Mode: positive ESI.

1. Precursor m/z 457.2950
strong (>30%): 81.0700 [C6H9+] 123.1169 [C9H15+] 421.2761 439.2872 457.2948 [C28H41O5+ (precursor)]
medium (5-30%): 67.0544 [C5H7+] 69.0700 [C5H9+] 83.0856 [C6H11+] 93.0699 [C7H9+] 95.0856 [C7H11+] 97.0648 [C6H9O+] 107.0856 [C8H11+] 109.1013 [C8H13+] 119.0855 [C9H11+] 121.1012 135.1169 [C10H15+] 137.1326 [C10H17+] 173.0964 [C12H13O+] 281.1534 [C19H21O2+] 361.2017 [C21H29O5+ loss of C7H12] 379.2632 [C26H35O2+ loss of C2H6O3] 422.2805
Annotation?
Best ion formula, uncertain: C28H41O5+. (p = 0.80). RT = 5.3 min

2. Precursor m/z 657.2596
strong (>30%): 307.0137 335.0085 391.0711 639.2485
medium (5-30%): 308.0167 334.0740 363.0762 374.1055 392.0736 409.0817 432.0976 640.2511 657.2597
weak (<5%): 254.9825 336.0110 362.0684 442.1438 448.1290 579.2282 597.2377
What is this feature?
Tentative formulas, best first: C32H41N4O9S+ (96% of fragment height). Mass differences fit H2O to 639.2485. RT = 5.1 min

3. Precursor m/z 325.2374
strong (>30%): 67.0544 [C5H7+] 81.0700 [C6H9+] 93.0700 [C7H9+] 95.0856 [C7H11+] 99.0805 [C6H11O+] 105.0700 [C8H9+] 107.0856 [C8H11+] 109.1013 [C8H13+] 119.0856 [C9H11+] 121.1013 131.0856 [C10H11+] 133.1013 [C10H13+] 135.1169 [C10H15+] 145.1013 [C11H13+] 147.1169 [C11H15+] 159.1169 [C12H15+] 161.1325 [C12H17+] 173.1326 [C13H17+] 239.1795 [C18H23+ loss of CH10O4] 257.1901 [C18H25O+ loss of CH8O3] 275.2009 [C18H27O2+ loss of CH6O2] 307.1654
What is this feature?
Ion C19H33O4+, likely [M+H]+ of C19H32O4; structure open. (p = 0.85). RT = 5.3 min

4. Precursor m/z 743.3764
strong (>30%): 383.1828 [C21H28NaO5+]
medium (5-30%): 163.0366 [C7H8NaO3+] 243.1356 [C14H20NaO2+] 384.1863
weak (<5%): 448.1292
Which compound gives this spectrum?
Best ion formula, uncertain: C42H56NaO10+. Likely class: Naphthopyrans. (p = 0.87). RT = 5.3 min

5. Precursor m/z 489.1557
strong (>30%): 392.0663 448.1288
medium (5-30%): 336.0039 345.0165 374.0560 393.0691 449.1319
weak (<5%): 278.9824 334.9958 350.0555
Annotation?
No annotation. RT = 5.2 min

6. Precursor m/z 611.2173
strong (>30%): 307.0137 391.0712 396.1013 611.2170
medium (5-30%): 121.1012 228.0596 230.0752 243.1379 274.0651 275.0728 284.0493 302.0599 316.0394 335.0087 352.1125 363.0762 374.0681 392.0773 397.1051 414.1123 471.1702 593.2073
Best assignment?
Tentative formulas, best first: C30H35N4O8S+ (97% of fragment height). Mass differences fit H2O to 593.2073. RT = 5.3 min

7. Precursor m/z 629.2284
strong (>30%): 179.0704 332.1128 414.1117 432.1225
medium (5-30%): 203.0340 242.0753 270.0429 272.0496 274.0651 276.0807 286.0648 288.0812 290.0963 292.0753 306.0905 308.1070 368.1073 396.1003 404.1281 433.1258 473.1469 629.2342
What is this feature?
Tentative formulas, best first: C30H37N4O9S+ (100% of fragment height). RT = 5.2 min

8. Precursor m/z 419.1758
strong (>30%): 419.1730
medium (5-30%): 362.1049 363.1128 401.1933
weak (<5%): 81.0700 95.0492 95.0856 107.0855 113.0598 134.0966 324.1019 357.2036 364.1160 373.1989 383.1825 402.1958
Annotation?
Mass differences fit C4H8 to 363.1128. By mass alone: 113.0598 C6H9O2+, 95.0856 C7H11+, 95.0492 C6H7O+, 81.0700 C6H9+. RT = 5.1 min

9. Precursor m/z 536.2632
strong (>30%): 396.2142 [C22H31NNaO4+] 536.2621 [C29H39NNaO7+ (precursor)]
weak (<5%): 159.1170 378.2039 [C22H29NNaO3+] 397.2175 518.2513 [C29H37NNaO6+ loss of H2O]
What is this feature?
Ion C29H39NNaO7+, likely [M+Na]+ of C29H39NO7; structure open. (p = 0.77). RT = 5.3 min

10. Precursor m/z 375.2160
strong (>30%): 123.0441 [C7H7O2+] 203.1432 [C14H19O+] 315.1932 375.2159 [C22H31O5+ (precursor)]
medium (5-30%): 85.0285 [C4H5O2+] 95.0492 [C6H7O+] 119.0856 [C9H11+] 133.1013 [C10H13+] 145.1013 [C11H13+] 155.0704 [C8H11O3+] 157.1013 [C12H13+] 184.0971 185.1327 [C14H17+] 187.1482 [C14H19+] 221.1535 [C14H21O2+] 279.1747 [C20H23O+ loss of C2H8O4] 297.1848 [C20H25O2+ loss of C2H6O3] 307.1693 [C21H23O2+ loss of CH8O3] 316.1963 325.1798 [C21H25O3+ loss of CH6O2] 343.1901 [C21H27O4+ loss of CH4O] 357.2063 [C22H29O4+ loss of H2O]
Which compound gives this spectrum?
Best ion formula, uncertain: C22H31O5+. (p = 0.57). RT = 5.3 min

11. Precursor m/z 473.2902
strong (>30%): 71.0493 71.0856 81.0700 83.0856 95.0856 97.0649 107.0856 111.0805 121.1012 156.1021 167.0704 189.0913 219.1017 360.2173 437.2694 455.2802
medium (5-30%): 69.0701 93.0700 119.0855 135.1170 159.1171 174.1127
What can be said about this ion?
Mass differences fit H2O to 455.2802, 2 H2O to 437.2694. By mass alone: 174.1127 C8H16NO3+, 167.0704 C9H11O3+, 159.1171 C12H15+, 156.1021 C8H14NO2+, 135.1170 C10H15+, 119.0855 C9H11+, 111.0805 C7H11O+, 107.0856 C8H11+, 97.0649 C6H9O+, 95.0856 C7H11+, 93.0700 C7H9+, 83.0856 C6H11+, 81.0700 C6H9+, 71.0856 C5H11+, 71.0493 C4H7O+, 69.0701 C5H9+. RT = 5.2 min

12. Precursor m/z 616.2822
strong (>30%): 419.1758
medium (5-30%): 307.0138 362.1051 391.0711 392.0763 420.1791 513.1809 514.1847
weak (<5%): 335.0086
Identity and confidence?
Tentative formulas, best first: C25H46NO16+ (71% of fragment height). RT = 5.3 min

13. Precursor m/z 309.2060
strong (>30%): 109.0649 [C7H9O+] 125.0962 [C8H13O+] 212.9720 226.9513 230.9826 273.1853 [C18H25O2+ loss of 2 H2O] 291.1960 [C18H27O3+ loss of H2O]
medium (5-30%): 57.0338 [C3H5O+] 67.0544 [C5H7+] 81.0700 [C6H9+] 93.0700 [C7H9+] 95.0855 [C7H11+] 97.1012 [C7H13+] 99.0805 [C6H11O+] 107.0856 [C8H11+] 119.0856 [C9H11+] 121.1012 123.0805 [C8H11O+] 189.1124 [C9H17O4+] 219.1381 [C14H19O2+ loss of C4H10O2] 253.9985 287.0447
Which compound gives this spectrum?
The ion is C18H29O4+. (p = 1.00). RT = 5.3 min

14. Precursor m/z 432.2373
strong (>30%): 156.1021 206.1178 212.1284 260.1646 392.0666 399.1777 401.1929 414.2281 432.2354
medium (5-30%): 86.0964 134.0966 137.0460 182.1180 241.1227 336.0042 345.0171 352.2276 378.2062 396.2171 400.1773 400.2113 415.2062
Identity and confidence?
Mass differences fit CH4O to 400.2113, 2 H2O to 396.2171, 3 H2O to 378.2062. By mass alone: 156.1021 C8H14NO2+, 137.0460 C5H5N4O+, 134.0966 C9H12N+, 86.0964 C5H12N+. RT = 5.1 min

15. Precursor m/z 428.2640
strong (>30%): 221.1537 [C14H21O2+] 289.1776
medium (5-30%): 85.0284 [C4H5O2+] 117.0547 [C5H9O3+] 119.0856 [C9H11+] 133.1012 [C10H13+] 145.1012 [C11H13+] 147.1170 [C11H15+] 181.0847 197.0809 [C10H13O4+] 198.0844 203.1430 [C14H19O+] 229.1587 [C16H21O+] 271.1673 297.1852 [C20H25O2+] 315.1952 [C20H27O3+] 325.1794 [C21H25O3+] 343.1902 [C21H27O4+ loss of CH11NO3] 361.2014 [C21H29O5+ loss of CH9NO2] 375.2162 [C22H31O5+ loss of 2 H2O + NH3] 379.2115 [C21H31O6+ loss of CH7NO] 393.2285 [C22H33O6+ loss of H2O + NH3]
Best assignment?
Ion C22H38NO7+, likely [M+NH4]+ of C22H34O7; structure open. (p = 0.91). RT = 5.2 min

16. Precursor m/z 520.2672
strong (>30%): 380.2195 [C22H31NNaO3+] 520.2673 [C29H39NNaO6+ (precursor)]
medium (5-30%): 381.2230
weak (<5%): 246.1103
Annotation?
Ion C29H39NNaO6+, likely [M+Na]+ of C29H39NO6; structure open. (p = 0.83). RT = 5.3 min

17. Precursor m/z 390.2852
strong (>30%): 81.0699 [C6H9+] 95.0856 [C7H11+] 107.0856 [C8H11+] 109.1013 [C8H13+] 119.0856 [C9H11+] 133.1013 [C10H13+] 147.1169 [C11H15+] 149.0234 [C8H5O3+] 277.2165 [C18H29O2+] 295.2281 330.1757 334.0105 349.0479 350.0556
medium (5-30%): 71.0857 [C5H11+] 95.0492 [C6H7O+] 121.1013 123.0442 [C7H7O2+] 145.1012 [C11H13+] 189.1640 [C14H21+] 249.1854 331.1888
Annotation?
Ion C20H40NO6+, likely [M+NH4]+ of C20H36O6; structure open. This scan alone may not settle the call. (p = 0.91). RT = 5.2 min

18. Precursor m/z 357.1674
strong (>30%): 217.1201 [C12H18NaO2+] 357.1672 [C19H26NaO5+ (precursor)]
medium (5-30%): 163.0366 [C7H8NaO3+] 218.1233
weak (<5%): 62.0603 99.0806 [C6H11O+] 142.1227 238.1805 298.1802
What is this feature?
Ion C19H26NaO5+, likely [M+Na]+ of C19H26O5; structure open. (p = 0.86). RT = 5.2 min

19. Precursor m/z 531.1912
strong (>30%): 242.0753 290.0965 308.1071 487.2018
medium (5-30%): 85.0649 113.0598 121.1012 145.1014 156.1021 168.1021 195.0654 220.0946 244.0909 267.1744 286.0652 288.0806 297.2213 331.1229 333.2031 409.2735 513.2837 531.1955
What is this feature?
Tentative formulas, best first: C25H31N4O7S+ (93% of fragment height). Mass differences fit CO2 to 487.2018. By mass alone: 168.1021 C9H14NO2+, 156.1021 C8H14NO2+, 145.1014 C11H13+, 113.0598 C6H9O2+, 85.0649 C5H9O+. RT = 5.1 min

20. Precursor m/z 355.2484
strong (>30%): 67.0544 [C5H7+] 81.0700 [C6H9+] 93.0699 [C7H9+] 95.0856 [C7H11+] 99.0805 [C6H11O+] 109.1012 [C8H13+] 121.1013 173.1176 [C9H17O3+] 277.2164 [C18H29O2+ loss of C2H6O3] 294.2065 295.2278 [C18H31O3+ loss of C2H4O2]
medium (5-30%): 69.0700 [C5H9+] 71.0856 [C5H11+] 107.0856 [C8H11+] 119.0856 [C9H11+] 133.1012 [C10H13+] 135.1169 [C10H15+] 137.0962 [C9H13O+] 139.1118 [C9H15O+] 149.1326 [C11H17+] 177.1275 [C12H17O+] 328.0717
What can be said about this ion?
Ion C20H35O5+, likely [M+H]+ of C20H34O5; structure open. (p = 0.76). RT = 5.2 min

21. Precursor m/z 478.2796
strong (>30%): 198.1126 [C10H16NO3+]
medium (5-30%): 153.0911 [C9H13O2+] 175.1482 [C13H19+] 199.1163 235.1694 [C15H23O2+] 245.1539 [C16H21O2+] 263.1640 [C16H23O3+] 281.1746 [C16H25O4+] 461.2137
weak (<5%): 139.0755 [C8H11O2+] 181.0863 217.1587 443.2040
Which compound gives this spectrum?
Best ion formula, uncertain: C26H40NO7+. (p = 0.79). RT = 5.1 min

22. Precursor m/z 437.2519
strong (>30%): 81.0700 [C6H9+] 93.0700 [C7H9+] 95.0492 [C6H7O+] 95.0856 [C7H11+] 105.0700 [C8H9+] 107.0856 [C8H11+] 109.1013 [C8H13+] 111.0441 [C6H7O2+] 119.0856 [C9H11+] 121.0649 [C8H9O+] 121.1012 133.1013 [C10H13+] 145.1013 [C11H13+] 147.1170 [C11H15+] 157.0497 [C7H9O4+] 183.0654 [C9H11O4+] 189.1639 [C14H21+]
medium (5-30%): 109.0649 [C7H9O+] 131.0857 [C10H11+] 137.0598 [C8H9O2+] 161.1326 [C12H17+] 187.1482 [C14H19+]
Best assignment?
Best ion formula, uncertain: C22H38NaO7+. Another ion of the same compound would help confirm this. (p = 0.58). RT = 5.2 min

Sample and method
Organism or sample type: Alternaria
Acquired on: Q Exactive
Method: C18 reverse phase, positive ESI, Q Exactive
Time: 3 weeks
Material: fungal culture extract
Extract: ethyl acetate
Project: Chemical and Genetic Fungal Diversity
